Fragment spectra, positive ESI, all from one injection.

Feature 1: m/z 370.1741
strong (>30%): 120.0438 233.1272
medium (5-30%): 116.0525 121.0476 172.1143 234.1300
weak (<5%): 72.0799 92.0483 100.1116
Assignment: Ion C20H24N3O4+, likely [M+H]+ of C20H23N3O4; structure open. (p = 0.71). Retention time: 8.1 min.
Peak formulas, by exact mass: 233.1272 = C13H17N2O2+ | 92.0483 = C6H6N+ | 72.0799 = C4H10N+

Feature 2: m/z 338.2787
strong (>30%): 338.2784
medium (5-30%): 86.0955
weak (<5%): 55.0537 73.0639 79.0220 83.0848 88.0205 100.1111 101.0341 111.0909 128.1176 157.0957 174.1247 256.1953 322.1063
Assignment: Formula candidates: C19H36N3O2+ (74% of fragment height). Top candidate: [M+H]+ of C19H35N3O2. If C19H36N3O2+: main product ions: 157.0957 C7H13N2O2+, 128.1176 C6H14N3+, 111.0909 C6H11N2+, 101.0341 C3H5N2O2+, 100.1111 C6H14N+, 86.0955 C5H12N+, 83.0848 C6H11+, 73.0639 C4H9O+, 55.0537 C4H7+. Retention time: 8.3 min.

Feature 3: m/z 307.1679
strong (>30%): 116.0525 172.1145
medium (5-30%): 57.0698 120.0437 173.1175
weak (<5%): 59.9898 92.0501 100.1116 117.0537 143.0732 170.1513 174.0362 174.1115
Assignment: Small ions: 57.0698 C4H9+. Formula candidates: C13H27N2O4S+ (92% of fragment height). Retention time: 8.2 min.

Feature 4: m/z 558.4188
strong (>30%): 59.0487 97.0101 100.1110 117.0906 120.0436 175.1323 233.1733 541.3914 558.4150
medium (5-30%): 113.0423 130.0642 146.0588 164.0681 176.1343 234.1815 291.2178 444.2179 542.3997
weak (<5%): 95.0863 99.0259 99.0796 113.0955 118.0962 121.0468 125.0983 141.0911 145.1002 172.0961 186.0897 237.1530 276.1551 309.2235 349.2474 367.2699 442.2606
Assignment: Tentative composition C27H60NO10+. (p = 0.59). Retention time: 8.3 min.
Peak formulas, by exact mass: 558.4150 = C27H60NO10+ precursor | 541.3914 = C27H57O10+ | 309.2235 = C15H33O6+ | 233.1733 = C12H25O4+ | 175.1323 = C9H19O3+ | 141.0911 = C8H13O2+ | 117.0906 = C6H13O2+ | 99.0796 = C6H11O+ | 59.0487 = C3H7O+

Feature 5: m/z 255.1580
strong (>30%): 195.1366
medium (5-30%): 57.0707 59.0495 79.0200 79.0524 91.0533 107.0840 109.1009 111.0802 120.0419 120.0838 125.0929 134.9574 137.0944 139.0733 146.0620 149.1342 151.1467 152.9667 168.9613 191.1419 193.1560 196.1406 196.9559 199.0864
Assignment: Ion C14H23O4+, likely [M+H]+ of C14H22O4; structure open. (p = 0.77). Retention time: 8.1 min.
Peak formulas, by exact mass: 195.1366 = C12H19O2+ | 191.1419 = C13H19O+ | 151.1467 = C11H19+ | 139.0733 = C8H11O2+ | 137.0944 = C9H13O+ | 111.0802 = C7H11O+ | 109.1009 = C8H13+ | 107.0840 = C8H11+ | 91.0533 = C7H7+ | 59.0495 = C3H7O+ | 57.0707 = C4H9+

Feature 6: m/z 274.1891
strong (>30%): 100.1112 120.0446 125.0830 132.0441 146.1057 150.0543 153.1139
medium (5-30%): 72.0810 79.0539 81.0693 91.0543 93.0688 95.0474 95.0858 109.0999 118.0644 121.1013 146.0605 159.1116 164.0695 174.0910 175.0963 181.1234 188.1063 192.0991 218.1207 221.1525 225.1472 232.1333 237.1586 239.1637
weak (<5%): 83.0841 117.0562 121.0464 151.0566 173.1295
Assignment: Small ions: 121.1013 C9H13+, 118.0644 C8H8N+, 100.1112 C6H14N+, 95.0858 C7H11+, 91.0543 C7H7+, 81.0693 C6H9+, 79.0539 C6H7+, 72.0810 C4H10N+. Retention time: 8.1 min.

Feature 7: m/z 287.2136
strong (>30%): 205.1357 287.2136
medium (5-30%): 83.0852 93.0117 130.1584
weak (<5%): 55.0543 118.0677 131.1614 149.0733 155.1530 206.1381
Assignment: Formula candidates: C15H31N2OS+ (88% of fragment height). Top candidate: [M+H]+ of C15H30N2OS. If C15H31N2OS+: fragment formulas: 205.1357 C9H21N2OS+, 155.1530 C9H19N2+, 149.0733 C5H13N2OS+, 130.1584 C8H20N+, 118.0677 C5H12NS+, 83.0852 C6H11+. Retention time: 8.3 min.

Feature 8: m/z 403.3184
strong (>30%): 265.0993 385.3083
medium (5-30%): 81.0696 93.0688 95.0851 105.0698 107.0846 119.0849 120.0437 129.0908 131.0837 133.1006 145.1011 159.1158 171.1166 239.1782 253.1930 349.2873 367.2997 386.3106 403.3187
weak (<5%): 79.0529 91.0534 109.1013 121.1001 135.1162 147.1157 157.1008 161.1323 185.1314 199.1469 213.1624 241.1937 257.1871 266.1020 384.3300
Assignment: Tentatively CC(CCC(O)CCO)C1CCC2C3C(O)CC4CC(O)CCC4(C)C3CC(O)C12C or a related isomer (C26H46O5, [M+H-2H2O]+). (p = 0.55). Retention time: 8.2 min.
Peak formulas, by exact mass: 403.3187 = C26H43O3+ precursor | 385.3083 = C26H41O2+ | 367.2997 = C26H39O+ | 349.2873 = C26H37+ | 241.1937 = C18H25+ | 213.1624 = C16H21+ | 171.1166 = C13H15+ | 161.1323 = C12H17+ | 159.1158 = C12H15+ | 157.1008 = C12H13+ | 147.1157 = C11H15+ | 145.1011 = C11H13+ | 133.1006 = C10H13+ | 131.0837 = C10H11+ | 129.0908 = C7H13O2+ | 119.0849 = C9H11+ | 109.1013 = C8H13+ | 107.0846 = C8H11+ | 105.0698 = C8H9+ | 95.0851 = C7H11+ | 93.0688 = C7H9+ | 91.0534 = C7H7+ | 81.0696 = C6H9+

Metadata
Instrument: ESI-qQTOF Impact II
Run details: run type: medium control; medium: A1 medium
Project: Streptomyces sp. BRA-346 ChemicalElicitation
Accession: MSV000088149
